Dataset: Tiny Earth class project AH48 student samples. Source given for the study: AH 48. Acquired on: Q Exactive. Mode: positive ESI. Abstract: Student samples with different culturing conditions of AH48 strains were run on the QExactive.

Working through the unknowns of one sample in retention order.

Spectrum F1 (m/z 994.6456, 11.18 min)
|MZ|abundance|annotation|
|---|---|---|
|72.0813|0.54|C4H10N+|
|84.0447|0.24|C4H6NO+|
|86.0967|1.00|C5H12N+|
|102.0552|0.14|C4H8NO2+|
|130.0502|0.11|C5H8NO3+|
|183.1136|0.07|C9H15N2O2+|
|185.1653|0.29|C10H21N2O+|
|199.1810|0.18|C11H23N2O+|
|201.1238|0.27|C9H17N2O3+|
|213.1603|0.19|C11H21N2O2+|
|215.1033|0.05|C9H15N2O4+|
|227.1763|0.13|C12H23N2O2+|
|229.1192|0.11|C10H17N2O4+|
|231.1714|0.06|C11H23N2O3+|
|324.2189|0.05||
|328.1866|0.10|C15H26N3O5+|
|338.2335|0.06||
|342.2338|0.04||
|356.2436|0.06|C19H34NO5+|
Annotation?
[M+H]+ of C50H87N7O13; a weak lead is CC(C)CCCCCCCC1CC(=O)NC(CCC(=O)O)C(=O)NC(CC(C)C)C(=O)NC(CC(C)C)C(=O)NC(C(C)C)C(=O)NC(CC(=O)O)C(=O)NC(CC(C)C)C(=O)NC(C(C)C)C(=O)O1 or something close to it. Likely class: Peptidomimetics.
Possible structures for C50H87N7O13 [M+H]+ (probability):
  CC(C)CCCCCCCC1CC(=O)NC(CCC(=O)O)C(=O)NC(CC(C)C)C(=O)NC(CC(C)C)C(=O)NC(C(C)C)C(=O)NC(CC(=O)O)C(=O)NC(CC(C)C)C(=O)NC(C(C)C)C(=O)O1 (26%)
  CCC(C)CCCCCCC1CC(=O)NC(CCC(=O)O)C(=O)NC(CC(C)C)C(=O)NC(CC(C)C)C(=O)NC(C(C)C)C(=O)NC(CC(=O)O)C(=O)NC(CC(C)C)C(=O)NC(C(C)C)C(=O)O1 (4%)
  not listed (70%)

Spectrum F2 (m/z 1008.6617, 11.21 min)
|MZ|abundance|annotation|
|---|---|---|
|72.0812|0.23|C4H10N+|
|84.0447|0.19|C4H6NO+|
|86.0967|1.00|C5H12N+|
|102.0552|0.10|C4H8NO2+|
|130.0503|0.08|C5H8NO3+|
|183.1135|0.05|C9H15N2O2+|
|185.1653|0.15|C10H21N2O+|
|199.1810|0.20|C11H23N2O+|
|201.1239|0.18|C9H17N2O3+|
|213.1604|0.10|C11H21N2O2+|
|227.1760|0.14|C12H23N2O2+|
|229.1192|0.08||
|245.1866|0.04|C12H25N2O3+|
|324.2188|0.06||
|328.1878|0.07||
|342.2336|0.05||
Best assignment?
Likely formula C51H89N7O13 ([M+H]+, ion C51H90N7O13+). Likely class: Peptidomimetics.
Possible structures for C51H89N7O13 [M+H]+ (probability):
  CC(C)CCCCCCCCC1CC(=O)NC(CCC(=O)O)C(=O)NC(CC(C)C)C(=O)NC(CC(C)C)C(=O)NC(C(C)C)C(=O)NC(CC(=O)O)C(=O)NC(CC(C)C)C(=O)NC(C(C)C)C(=O)O1 (27%)
  CCCCCCCCCCCC1CC(=O)NC(CCC(=O)O)C(=O)NC(CC(C)C)C(=O)NC(CC(C)C)C(=O)NC(C(C)C)C(=O)NC(CC(=O)O)C(=O)NC(CC(C)C)C(=O)NC(C(C)C)C(=O)O1 (in silico) (5%)
  CCC(C)CCCCCCCC1CC(=O)NC(CCC(=O)O)C(=O)NC(CC(C)C)C(=O)NC(CC(C)C)C(=O)NC(C(C)C)C(=O)NC(CC(=O)O)C(=O)NC(CC(C)C)C(=O)NC(C(C)C)C(=O)O1 (4%)
  not listed (64%)

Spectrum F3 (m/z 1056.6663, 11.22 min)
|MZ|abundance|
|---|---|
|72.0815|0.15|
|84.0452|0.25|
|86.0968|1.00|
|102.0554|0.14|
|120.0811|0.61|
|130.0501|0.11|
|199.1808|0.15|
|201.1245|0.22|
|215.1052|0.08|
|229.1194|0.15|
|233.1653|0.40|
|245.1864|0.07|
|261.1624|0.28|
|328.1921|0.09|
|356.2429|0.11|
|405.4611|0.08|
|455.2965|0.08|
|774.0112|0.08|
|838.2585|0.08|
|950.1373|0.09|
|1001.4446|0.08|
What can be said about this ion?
Fragments with one fitting formula: 130.0501 C5H8NO3+, 120.0811 C8H10N+, 102.0554 C4H8NO2+, 86.0968 C5H12N+, 84.0452 C4H6NO+, 72.0815 C4H10N+. No formula scored well. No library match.

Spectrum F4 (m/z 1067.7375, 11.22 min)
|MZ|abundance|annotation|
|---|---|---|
|72.0813|0.12|C4H10N+|
|83.9975|0.05||
|84.0444|0.12|C4H6NO+|
|86.0968|1.00|C5H12N+|
|102.0553|0.07|C4H8NO2+|
|130.0506|0.08|C5H8NO3+|
|178.1758|0.06||
|199.1812|0.26|C11H23N2O+|
|201.1237|0.18|C9H17N2O3+|
|213.1609|0.06|C11H21N2O2+|
|227.1762|0.18|C12H23N2O2+|
|229.1192|0.08|C10H17N2O4+|
|269.1854|0.07||
|328.1873|0.07|C15H26N3O5+|
|338.2318|0.08|C15H28N7O2+|
|342.2057|0.07||
|552.4688|0.06||
|670.3850|0.06||
Annotation?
[M+NH4]+ of C54H95N7O13; a weak lead is CCC(C)CCCCCCCCCC1CC(=O)NC(CC(=O)O)C(=O)NC(CC(C)C)C(=O)NC(CC(C)C)C(=O)NC(C(C)C)C(=O)NC(CCC(=O)O)C(=O)NC(CC(C)C)C(=O)NC(CC(C)C)C(=O)O1 or something close to it. Likely class: Peptidomimetics.
Possible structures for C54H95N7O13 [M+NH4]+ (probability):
  Surfactin D, CC(C)CCCCCCCCCCC1CC(=O)NC(CCC(=O)O)C(=O)NC(CC(C)C)C(=O)NC(CC(C)C)C(=O)NC(C(C)C)C(=O)NC(CC(=O)O)C(=O)NC(CC(C)C)C(=O)NC(CC(C)C)C(=O)O1 (15%)
  CCC(C)CCCCCCCCCC1CC(=O)NC(CC(=O)O)C(=O)NC(CC(C)C)C(=O)NC(CC(C)C)C(=O)NC(C(C)C)C(=O)NC(CCC(=O)O)C(=O)NC(CC(C)C)C(=O)NC(CC(C)C)C(=O)O1 (9%)
  CCCCCCCCCCCCCC1CC(=O)NC(CCC(=O)O)C(=O)NC(CC(C)C)C(=O)NC(CC(C)C)C(=O)NC(C(C)C)C(=O)NC(CC(=O)O)C(=O)NC(CC(C)C)C(=O)NC(CC(C)C)C(=O)O1 (in silico) (3%)
  not listed (73%)

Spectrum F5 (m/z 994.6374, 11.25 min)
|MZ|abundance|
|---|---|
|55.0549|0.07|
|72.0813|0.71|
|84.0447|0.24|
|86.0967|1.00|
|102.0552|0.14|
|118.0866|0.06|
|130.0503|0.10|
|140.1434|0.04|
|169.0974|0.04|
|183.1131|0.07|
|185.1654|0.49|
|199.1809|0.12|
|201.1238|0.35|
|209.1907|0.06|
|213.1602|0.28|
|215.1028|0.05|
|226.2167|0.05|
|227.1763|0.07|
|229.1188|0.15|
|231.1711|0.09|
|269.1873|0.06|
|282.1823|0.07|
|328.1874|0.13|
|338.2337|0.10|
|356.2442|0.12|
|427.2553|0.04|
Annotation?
Fragments with one fitting formula: 130.0503 C5H8NO3+, 118.0866 C5H12NO2+, 102.0552 C4H8NO2+, 86.0967 C5H12N+, 84.0447 C4H6NO+, 72.0813 C4H10N+, 55.0549 C4H7+. No formula scored well. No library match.

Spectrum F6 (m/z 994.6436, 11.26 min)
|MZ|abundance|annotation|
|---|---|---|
|55.0551|0.06|C4H7+|
|72.0813|0.59|C4H10N+|
|84.0448|0.25|C4H6NO+|
|86.0968|1.00|C5H12N+|
|102.0554|0.13|C4H8NO2+|
|130.0506|0.09|C5H8NO3+|
|169.0981|0.04|C8H13N2O2+|
|183.1136|0.05|C9H15N2O2+|
|185.1652|0.40|C10H21N2O+|
|187.1086|0.05|C8H15N2O3+|
|199.1806|0.10|C11H23N2O+|
|201.1237|0.24|C9H17N2O3+|
|213.1603|0.25|C11H21N2O2+|
|226.2179|0.05|C14H28NO+|
|227.1766|0.06|C12H23N2O2+|
|229.1184|0.11|C10H17N2O4+|
|231.1720|0.09|C11H23N2O3+|
|269.1883|0.05||
|285.1455|0.04||
|324.2193|0.05|C19H26N5+|
|328.1866|0.11|C15H26N3O5+|
|338.2330|0.10|C19H32NO4+|
|356.2455|0.10||
What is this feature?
[M+H]+ of C50H87N7O13; a weak lead is CC(C)CCCCCCCC1CC(=O)NC(CCC(=O)O)C(=O)NC(CC(C)C)C(=O)NC(CC(C)C)C(=O)NC(C(C)C)C(=O)NC(CC(=O)O)C(=O)NC(CC(C)C)C(=O)NC(C(C)C)C(=O)O1 or something close to it. Likely class: Peptidomimetics.
Possible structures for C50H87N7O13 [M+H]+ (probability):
  CC(C)CCCCCCCC1CC(=O)NC(CCC(=O)O)C(=O)NC(CC(C)C)C(=O)NC(CC(C)C)C(=O)NC(C(C)C)C(=O)NC(CC(=O)O)C(=O)NC(CC(C)C)C(=O)NC(C(C)C)C(=O)O1 (26%)
  CCC(C)CCCCCCC1CC(=O)NC(CCC(=O)O)C(=O)NC(CC(C)C)C(=O)NC(CC(C)C)C(=O)NC(C(C)C)C(=O)NC(CC(=O)O)C(=O)NC(CC(C)C)C(=O)NC(C(C)C)C(=O)O1 (4%)
  not listed (70%)

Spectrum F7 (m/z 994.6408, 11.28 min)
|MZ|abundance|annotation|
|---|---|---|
|72.0813|0.54|C4H10N+|
|84.0448|0.25|C4H6NO+|
|86.0968|1.00|C5H12N+|
|102.0551|0.10|C4H8NO2+|
|118.0868|0.05|C5H12NO2+|
|130.0505|0.07|C5H8NO3+|
|183.1128|0.07|C9H15N2O2+|
|185.1652|0.32|C10H21N2O+|
|199.1808|0.12|C11H23N2O+|
|201.1239|0.28|C9H17N2O3+|
|213.1608|0.18|C11H21N2O2+|
|227.1761|0.10|C12H23N2O2+|
|229.1184|0.11|C10H17N2O4+|
|231.1714|0.04|C11H23N2O3+|
|255.1718|0.05|C13H23N2O3+|
|269.1867|0.04|C14H25N2O3+|
|324.2178|0.05||
|328.1875|0.10||
|338.2323|0.08||
|356.2442|0.07||
Identity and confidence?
[M+H]+ of C50H87N7O13; a weak lead is CC(C)CCCCCCCC1CC(=O)NC(CCC(=O)O)C(=O)NC(CC(C)C)C(=O)NC(CC(C)C)C(=O)NC(C(C)C)C(=O)NC(CC(=O)O)C(=O)NC(CC(C)C)C(=O)NC(C(C)C)C(=O)O1 or something close to it. Likely class: Peptidomimetics.
Possible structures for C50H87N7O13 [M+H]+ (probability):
  CC(C)CCCCCCCC1CC(=O)NC(CCC(=O)O)C(=O)NC(CC(C)C)C(=O)NC(CC(C)C)C(=O)NC(C(C)C)C(=O)NC(CC(=O)O)C(=O)NC(CC(C)C)C(=O)NC(C(C)C)C(=O)O1 (26%)
  CCC(C)CCCCCCC1CC(=O)NC(CCC(=O)O)C(=O)NC(CC(C)C)C(=O)NC(CC(C)C)C(=O)NC(C(C)C)C(=O)NC(CC(=O)O)C(=O)NC(CC(C)C)C(=O)NC(C(C)C)C(=O)O1 (4%)
  not listed (70%)

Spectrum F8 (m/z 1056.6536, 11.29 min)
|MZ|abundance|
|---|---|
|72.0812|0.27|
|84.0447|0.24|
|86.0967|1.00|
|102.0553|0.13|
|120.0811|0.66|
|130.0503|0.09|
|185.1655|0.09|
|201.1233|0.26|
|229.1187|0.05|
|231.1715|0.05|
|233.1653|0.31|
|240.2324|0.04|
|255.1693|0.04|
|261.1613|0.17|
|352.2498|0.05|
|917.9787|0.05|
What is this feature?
Fragments with one fitting formula: 130.0503 C5H8NO3+, 120.0811 C8H10N+, 102.0553 C4H8NO2+, 86.0967 C5H12N+, 84.0447 C4H6NO+, 72.0812 C4H10N+. No formula scored well. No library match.

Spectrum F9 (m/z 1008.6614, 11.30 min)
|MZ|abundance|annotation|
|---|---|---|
|72.0812|0.34|C4H10N+|
|84.0447|0.21|C4H6NO+|
|86.0967|1.00|C5H12N+|
|102.0552|0.11|C4H8NO2+|
|130.0502|0.07|C5H8NO3+|
|183.1134|0.06|C9H15N2O2+|
|185.1654|0.18|C10H21N2O+|
|199.1810|0.23|C11H23N2O+|
|201.1239|0.24|C9H17N2O3+|
|209.1903|0.04|C14H25O+|
|213.1604|0.09|C11H21N2O2+|
|226.2175|0.04|C14H28NO+|
|227.1761|0.17|C12H23N2O2+|
|229.1191|0.09|C10H17N2O4+|
|231.1710|0.05|C11H23N2O3+|
|328.1881|0.09||
|338.2340|0.09||
|356.2441|0.08||
What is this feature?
Likely formula C51H89N7O13 ([M+H]+, ion C51H90N7O13+). Likely class: Peptidomimetics.
Possible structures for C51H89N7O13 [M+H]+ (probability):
  CC(C)CCCCCCCCC1CC(=O)NC(CCC(=O)O)C(=O)NC(CC(C)C)C(=O)NC(CC(C)C)C(=O)NC(C(C)C)C(=O)NC(CC(=O)O)C(=O)NC(CC(C)C)C(=O)NC(C(C)C)C(=O)O1 (27%)
  CCCCCCCCCCCC1CC(=O)NC(CCC(=O)O)C(=O)NC(CC(C)C)C(=O)NC(CC(C)C)C(=O)NC(C(C)C)C(=O)NC(CC(=O)O)C(=O)NC(CC(C)C)C(=O)NC(C(C)C)C(=O)O1 (in silico) (5%)
  CCC(C)CCCCCCCC1CC(=O)NC(CCC(=O)O)C(=O)NC(CC(C)C)C(=O)NC(CC(C)C)C(=O)NC(C(C)C)C(=O)NC(CC(=O)O)C(=O)NC(CC(C)C)C(=O)NC(C(C)C)C(=O)O1 (4%)
  not listed (64%)

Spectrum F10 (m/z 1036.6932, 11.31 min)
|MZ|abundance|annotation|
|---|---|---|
|72.0812|0.13|C4H10N+|
|84.0447|0.18|C4H6NO+|
|86.0967|1.00|C5H12N+|
|102.0552|0.10|C4H8NO2+|
|130.0502|0.06|C5H8NO3+|
|132.1021|0.04|C6H14NO2+|
|183.1134|0.05|C9H15N2O2+|
|185.1654|0.06|C10H21N2O+|
|199.1810|0.27|C11H23N2O+|
|201.1238|0.19|C9H17N2O3+|
|227.1760|0.18|C12H23N2O2+|
|229.1189|0.06|C10H17N2O4+|
|245.1870|0.04|C12H25N2O3+|
|328.1878|0.05||
|352.2491|0.07||
|370.2599|0.06||
Identity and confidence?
Likely formula C53H93N7O13 ([M+H]+, ion C53H94N7O13+). Likely class: Peptidomimetics.
Possible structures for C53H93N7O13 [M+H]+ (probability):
  Surfactin C, CC(C)CCCCCCCCCC1CC(O)=NC(CCC(=O)O)C(O)=NC(CC(C)C)C(O)=NC(CC(C)C)C(O)=NC(C(C)C)C(O)=NC(CC(=O)O)C(O)=NC(CC(C)C)C(O)=NC(CC(C)C)C(=O)O1 (30%)
  CCCCCCCCCCCCC1CC(=O)NC(CCC(=O)O)C(=O)NC(CC(C)C)C(=O)NC(CC(C)C)C(=O)NC(C(C)C)C(=O)NC(CC(=O)O)C(=O)NC(CC(C)C)C(=O)NC(CC(C)C)C(=O)O1 (15%)
  CC(C)CCCCCCCCCCC1OC(=O)C(CC(C)C)NC(=O)C(CC(C)C)NC(=O)C(CC(=O)O)NC(=O)C(C(C)C)NC(=O)C(CC(C)C)NC(=O)C(CC(C)C)NC(=O)C(CCC(=O)O)NC1=O (7%)
  CCC(C)CCCCCCCCC1CC(O)=NC(CCC(=O)O)C(O)=NC(CC(C)C)C(O)=NC(CC(C)C)C(O)=NC(C(C)C)C(O)=NC(CC(=O)O)C(O)=NC(CC(C)C)C(O)=NC(CC(C)C)C(=O)O1 (6%)
  CCC(C)CCCCCCCCC1CC(=O)NC(CCC(=O)O)C(=O)NC(CC(C)C)C(=O)NC(CC(C)C)C(=O)NC(C(C)C)C(=O)NC(CC(=O)O)C(=O)NC(CC(C)C)C(=O)NC(C(C)CC)C(=O)O1 (5%)
  not listed (37%)

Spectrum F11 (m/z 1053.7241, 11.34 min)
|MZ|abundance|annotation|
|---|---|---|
|72.0812|0.11|C4H10N+|
|84.0447|0.15|C4H6NO+|
|86.0968|1.00|C5H12N+|
|102.0552|0.07|C4H8NO2+|
|130.0499|0.07|C5H8NO3+|
|185.1658|0.06|C10H21N2O+|
|199.1812|0.29|C11H23N2O+|
|201.1242|0.18|C9H17N2O3+|
|227.1759|0.20|C12H23N2O2+|
|229.1196|0.07||
|328.1880|0.05||
|352.2494|0.07||
|370.2600|0.05||
Identity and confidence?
[M+NH4]+ of C53H93N7O13; a weak lead is CCCCCCCCCCCCC1CC(=O)NC(CCC(=O)O)C(=O)NC(CC(C)C)C(=O)NC(CC(C)C)C(=O)NC(C(C)C)C(=O)NC(CC(=O)O)C(=O)NC(CC(C)C)C(=O)NC(CC(C)C)C(=O)O1 or something close to it. Likely class: Peptidomimetics.
Possible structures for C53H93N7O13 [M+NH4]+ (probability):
  CCCCCCCCCCCCC1CC(=O)NC(CCC(=O)O)C(=O)NC(CC(C)C)C(=O)NC(CC(C)C)C(=O)NC(C(C)C)C(=O)NC(CC(=O)O)C(=O)NC(CC(C)C)C(=O)NC(CC(C)C)C(=O)O1 (6%)
  Surfactin C, CC(C)CCCCCCCCCC1CC(O)=NC(CCC(=O)O)C(O)=NC(CC(C)C)C(O)=NC(CC(C)C)C(O)=NC(C(C)C)C(O)=NC(CC(=O)O)C(O)=NC(CC(C)C)C(O)=NC(CC(C)C)C(=O)O1 (6%)
  not listed (88%)

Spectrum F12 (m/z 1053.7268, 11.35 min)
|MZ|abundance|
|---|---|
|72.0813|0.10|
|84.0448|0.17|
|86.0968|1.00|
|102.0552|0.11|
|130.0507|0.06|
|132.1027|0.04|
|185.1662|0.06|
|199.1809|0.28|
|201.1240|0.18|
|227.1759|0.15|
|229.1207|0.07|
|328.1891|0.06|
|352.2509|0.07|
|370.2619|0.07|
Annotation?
Fragments with one fitting formula: 130.0507 C5H8NO3+, 102.0552 C4H8NO2+, 86.0968 C5H12N+, 84.0448 C4H6NO+, 72.0813 C4H10N+. No formula scored well. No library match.

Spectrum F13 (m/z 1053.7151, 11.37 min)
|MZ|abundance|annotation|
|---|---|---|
|72.0812|0.09|C4H10N+|
|84.0448|0.21|C4H6NO+|
|86.0968|1.00|C5H12N+|
|102.0554|0.08|C4H8NO2+|
|130.0501|0.06|C5H8NO3+|
|170.1180|0.04|C9H16NO2+|
|183.1137|0.05|C9H15N2O2+|
|185.1654|0.07|C10H21N2O+|
|199.1810|0.25|C11H23N2O+|
|201.1245|0.18|C9H17N2O3+|
|227.1761|0.19|C12H23N2O2+|
|229.1197|0.05||
|328.1890|0.06||
|352.2485|0.05|C20H34NO4+|
|370.2600|0.05||
Identity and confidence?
[M+NH4]+ of C53H93N7O13; a weak lead is CCCCCCCCCCCCC1CC(=O)NC(CCC(=O)O)C(=O)NC(CC(C)C)C(=O)NC(CC(C)C)C(=O)NC(C(C)C)C(=O)NC(CC(=O)O)C(=O)NC(CC(C)C)C(=O)NC(CC(C)C)C(=O)O1 or something close to it. Likely class: Peptidomimetics.
Possible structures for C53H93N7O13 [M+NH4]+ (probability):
  CCCCCCCCCCCCC1CC(=O)NC(CCC(=O)O)C(=O)NC(CC(C)C)C(=O)NC(CC(C)C)C(=O)NC(C(C)C)C(=O)NC(CC(=O)O)C(=O)NC(CC(C)C)C(=O)NC(CC(C)C)C(=O)O1 (6%)
  Surfactin C, CC(C)CCCCCCCCCC1CC(O)=NC(CCC(=O)O)C(O)=NC(CC(C)C)C(O)=NC(CC(C)C)C(O)=NC(C(C)C)C(O)=NC(CC(=O)O)C(O)=NC(CC(C)C)C(O)=NC(CC(C)C)C(=O)O1 (6%)
  not listed (88%)

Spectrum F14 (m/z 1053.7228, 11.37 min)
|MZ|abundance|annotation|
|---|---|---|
|72.0812|0.11|C4H10N+|
|84.0448|0.17|C4H6NO+|
|86.0967|1.00|C5H12N+|
|102.0551|0.11|C4H8NO2+|
|130.0502|0.06|C5H8NO3+|
|183.1131|0.04|C9H15N2O2+|
|185.1657|0.07|C10H21N2O+|
|199.1812|0.27|C11H23N2O+|
|201.1237|0.18|C9H17N2O3+|
|227.1762|0.19|C12H23N2O2+|
|229.1189|0.07|C10H17N2O4+|
|245.1876|0.04|C12H25N2O3+|
|328.1884|0.06||
|352.2489|0.06|C20H34NO4+|
|370.2603|0.04||
Best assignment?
[M+NH4]+ of C53H93N7O13; a weak lead is CCCCCCCCCCCCC1CC(=O)NC(CCC(=O)O)C(=O)NC(CC(C)C)C(=O)NC(CC(C)C)C(=O)NC(C(C)C)C(=O)NC(CC(=O)O)C(=O)NC(CC(C)C)C(=O)NC(CC(C)C)C(=O)O1 or something close to it. Likely class: Peptidomimetics.
Possible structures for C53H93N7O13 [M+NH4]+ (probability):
  CCCCCCCCCCCCC1CC(=O)NC(CCC(=O)O)C(=O)NC(CC(C)C)C(=O)NC(CC(C)C)C(=O)NC(C(C)C)C(=O)NC(CC(=O)O)C(=O)NC(CC(C)C)C(=O)NC(CC(C)C)C(=O)O1 (6%)
  Surfactin C, CC(C)CCCCCCCCCC1CC(O)=NC(CCC(=O)O)C(O)=NC(CC(C)C)C(O)=NC(CC(C)C)C(O)=NC(C(C)C)C(O)=NC(CC(=O)O)C(O)=NC(CC(C)C)C(O)=NC(CC(C)C)C(=O)O1 (6%)
  not listed (88%)

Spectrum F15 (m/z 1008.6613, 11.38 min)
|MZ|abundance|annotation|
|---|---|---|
|72.0813|0.38|C4H10N+|
|84.0448|0.22|C4H6NO+|
|86.0967|1.00|C5H12N+|
|102.0553|0.12|C4H8NO2+|
|130.0503|0.09|C5H8NO3+|
|183.1133|0.06|C9H15N2O2+|
|185.1652|0.21|C10H21N2O+|
|199.1809|0.20|C11H23N2O+|
|201.1238|0.25|C9H17N2O3+|
|213.1603|0.14|C11H21N2O2+|
|227.1759|0.17|C12H23N2O2+|
|229.1186|0.12|C10H17N2O4+|
|231.1701|0.07|C11H23N2O3+|
|328.1872|0.09|C15H26N3O5+|
|338.2341|0.07||
|356.2446|0.07||
What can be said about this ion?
Likely formula C51H89N7O13 ([M+H]+, ion C51H90N7O13+). Likely class: Peptidomimetics.
Possible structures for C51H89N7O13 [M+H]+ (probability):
  CC(C)CCCCCCCCC1CC(=O)NC(CCC(=O)O)C(=O)NC(CC(C)C)C(=O)NC(CC(C)C)C(=O)NC(C(C)C)C(=O)NC(CC(=O)O)C(=O)NC(CC(C)C)C(=O)NC(C(C)C)C(=O)O1 (27%)
  CCCCCCCCCCCC1CC(=O)NC(CCC(=O)O)C(=O)NC(CC(C)C)C(=O)NC(CC(C)C)C(=O)NC(C(C)C)C(=O)NC(CC(=O)O)C(=O)NC(CC(C)C)C(=O)NC(C(C)C)C(=O)O1 (in silico) (5%)
  CCC(C)CCCCCCCC1CC(=O)NC(CCC(=O)O)C(=O)NC(CC(C)C)C(=O)NC(CC(C)C)C(=O)NC(C(C)C)C(=O)NC(CC(=O)O)C(=O)NC(CC(C)C)C(=O)NC(C(C)C)C(=O)O1 (4%)
  not listed (64%)

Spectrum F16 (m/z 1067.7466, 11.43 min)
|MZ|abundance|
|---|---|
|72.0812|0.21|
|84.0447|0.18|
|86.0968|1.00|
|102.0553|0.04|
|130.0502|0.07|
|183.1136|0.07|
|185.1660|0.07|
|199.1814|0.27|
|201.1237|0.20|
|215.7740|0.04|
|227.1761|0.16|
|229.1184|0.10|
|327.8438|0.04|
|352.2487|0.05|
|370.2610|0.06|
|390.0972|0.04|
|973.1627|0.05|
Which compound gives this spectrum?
Fragments with one fitting formula: 130.0502 C5H8NO3+, 86.0968 C5H12N+, 84.0447 C4H6NO+, 72.0812 C4H10N+. No formula scored well. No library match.

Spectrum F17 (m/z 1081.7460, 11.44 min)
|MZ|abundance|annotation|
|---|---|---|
|72.0811|0.12|C4H10N+|
|76.0857|0.04||
|84.0447|0.13|C4H6NO+|
|86.0967|1.00|C5H12N+|
|91.8918|0.05||
|102.0553|0.07|C4H8NO2+|
|130.0501|0.06|C5H8NO3+|
|132.1028|0.06|C6H14NO2+|
|154.1597|0.05|C10H20N+|
|183.1125|0.05|C9H15N2O2+|
|192.9647|0.04||
|199.1812|0.25|C11H23N2O+|
|201.1237|0.19|C9H17N2O3+|
|227.1767|0.21|C12H23N2O2+|
|229.1194|0.05||
|240.2323|0.06|C15H30NO+|
|296.1987|0.05||
|352.2499|0.11||
|370.2596|0.13||
|395.2671|0.05||
|541.4513|0.04||
|757.9742|0.05||
|857.2963|0.05||
Best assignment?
Likely formula C55H97N7O13 ([M+NH4]+, ion C55H101N8O13+).

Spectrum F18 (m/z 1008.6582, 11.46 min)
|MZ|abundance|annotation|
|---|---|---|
|72.0813|0.32|C4H10N+|
|84.0447|0.17|C4H6NO+|
|86.0967|1.00|C5H12N+|
|102.0558|0.10|C4H8NO2+|
|130.0506|0.07|C5H8NO3+|
|183.1145|0.06||
|185.1658|0.16|C10H21N2O+|
|199.1809|0.25|C11H23N2O+|
|201.1238|0.19|C9H17N2O3+|
|213.1614|0.10||
|215.1043|0.04|C10H11N6+|
|227.1760|0.22|C12H23N2O2+|
|229.1204|0.07|C11H13N6+|
|328.1895|0.09|C16H22N7O+|
|338.2340|0.07||
|356.2469|0.09||
Identity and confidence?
Likely formula C51H89N7O13 ([M+H]+, ion C51H90N7O13+). Likely class: Peptidomimetics.
Possible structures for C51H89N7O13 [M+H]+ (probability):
  CC(C)CCCCCCCCC1CC(=O)NC(CCC(=O)O)C(=O)NC(CC(C)C)C(=O)NC(CC(C)C)C(=O)NC(C(C)C)C(=O)NC(CC(=O)O)C(=O)NC(CC(C)C)C(=O)NC(C(C)C)C(=O)O1 (27%)
  CCCCCCCCCCCC1CC(=O)NC(CCC(=O)O)C(=O)NC(CC(C)C)C(=O)NC(CC(C)C)C(=O)NC(C(C)C)C(=O)NC(CC(=O)O)C(=O)NC(CC(C)C)C(=O)NC(C(C)C)C(=O)O1 (in silico) (5%)
  CCC(C)CCCCCCCC1CC(=O)NC(CCC(=O)O)C(=O)NC(CC(C)C)C(=O)NC(CC(C)C)C(=O)NC(C(C)C)C(=O)NC(CC(=O)O)C(=O)NC(CC(C)C)C(=O)NC(C(C)C)C(=O)O1 (4%)
  not listed (64%)

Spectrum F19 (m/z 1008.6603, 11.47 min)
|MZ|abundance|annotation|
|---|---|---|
|72.0813|0.36|C4H10N+|
|84.0447|0.18|C4H6NO+|
|86.0968|1.00|C5H12N+|
|102.0554|0.07|C4H8NO2+|
|130.0500|0.08|C5H8NO3+|
|183.1131|0.06|C9H15N2O2+|
|185.1654|0.17|C10H21N2O+|
|199.1810|0.21|C11H23N2O+|
|201.1235|0.21|C9H17N2O3+|
|213.1599|0.10|C11H21N2O2+|
|226.2173|0.04|C14H28NO+|
|227.1760|0.18|C12H23N2O2+|
|229.1196|0.08||
|231.1707|0.05|C11H23N2O3+|
|245.1860|0.04|C12H25N2O3+|
|328.1874|0.10|C15H26N3O5+|
|338.2337|0.10||
|356.2436|0.05|C19H34NO5+|
Which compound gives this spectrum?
Likely formula C51H89N7O13 ([M+H]+, ion C51H90N7O13+). Likely class: Peptidomimetics.
Possible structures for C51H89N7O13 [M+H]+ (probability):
  CC(C)CCCCCCCCC1CC(=O)NC(CCC(=O)O)C(=O)NC(CC(C)C)C(=O)NC(CC(C)C)C(=O)NC(C(C)C)C(=O)NC(CC(=O)O)C(=O)NC(CC(C)C)C(=O)NC(C(C)C)C(=O)O1 (27%)
  CCCCCCCCCCCC1CC(=O)NC(CCC(=O)O)C(=O)NC(CC(C)C)C(=O)NC(CC(C)C)C(=O)NC(C(C)C)C(=O)NC(CC(=O)O)C(=O)NC(CC(C)C)C(=O)NC(C(C)C)C(=O)O1 (in silico) (5%)
  CCC(C)CCCCCCCC1CC(=O)NC(CCC(=O)O)C(=O)NC(CC(C)C)C(=O)NC(CC(C)C)C(=O)NC(C(C)C)C(=O)NC(CC(=O)O)C(=O)NC(CC(C)C)C(=O)NC(C(C)C)C(=O)O1 (4%)
  not listed (64%)
